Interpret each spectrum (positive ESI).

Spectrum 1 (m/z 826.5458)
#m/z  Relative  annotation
159.117  343
195.117  391
243.138  569  C16H19O2+
259.133  263
269.153  295
305.225  1586  C23H29+
309.184  310
323.236  2349  C23H31O+
333.220  785  C24H29O+
341.247  292
351.232  6660  C24H31O2+
352.235  623
369.242  5659  C24H33O3+
370.245  605
387.253  10000  C24H35O4+
388.257  922
405.263  8730  C24H37O5+
406.267  786
Call: Tentatively 3a-7,12-diketo-cholanic-acid, CC(CCC(=O)O)C1CCC2C3C(=O)CC4CC(O)CCC4(C)C3CC(=O)C12C or a related isomer (C24H36O5, [2M+NH4]+). Class: Steroids and steroid derivatives. This ion alone may not settle the call. (p = 0.56). RT = 4.4 min

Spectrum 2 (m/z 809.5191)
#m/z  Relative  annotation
79.054  3103  C6H7+
81.034  5146  C5H5O+
81.070  1608  C6H9+
83.049  2625  C5H7O+
89.060  1831
91.054  1925  C7H7+
93.070  2202  C7H9+
95.049  2102  C6H7O+
95.085  1581  C7H11+
105.070  1887  C8H9+
131.085  2087  C10H11+
305.226  2771  C23H29+
323.236  3613  C23H31O+
333.221  1440  C24H29O+
351.232  9551  C24H31O2+
369.242  8184  C24H33O3+
387.253  10000  C24H35O4+
405.264  3303  C24H37O5+
Call: Best ion formula, uncertain: C48H73O10+. A better scan would help confirm this. (p = 0.79). RT = 4.4 min

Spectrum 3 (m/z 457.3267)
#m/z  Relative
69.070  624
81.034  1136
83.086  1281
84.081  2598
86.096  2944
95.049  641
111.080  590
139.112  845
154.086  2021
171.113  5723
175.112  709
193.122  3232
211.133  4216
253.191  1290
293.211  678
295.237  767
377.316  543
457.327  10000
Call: Low-mass fragments fit 171.113 C8H15N2O2+, 154.086 C8H12NO2+, 139.112 C9H15O+, 111.080 C7H11O+, 95.049 C6H7O+, 86.096 C5H12N+, 84.081 C5H10N+, 83.086 C6H11+, 81.034 C5H5O+, 69.070 C5H9+. Commonly read as 86.096 (leucine or isoleucine immonium), 84.081 (lysine or pipecolate immonium), though other structures fit. Candidate ion formulas, none certain: C24H45N2O6+, score 0.46. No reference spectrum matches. RT = 4.4 min

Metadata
Organism: Homo sapiens
MS platform: Q Exactive
Study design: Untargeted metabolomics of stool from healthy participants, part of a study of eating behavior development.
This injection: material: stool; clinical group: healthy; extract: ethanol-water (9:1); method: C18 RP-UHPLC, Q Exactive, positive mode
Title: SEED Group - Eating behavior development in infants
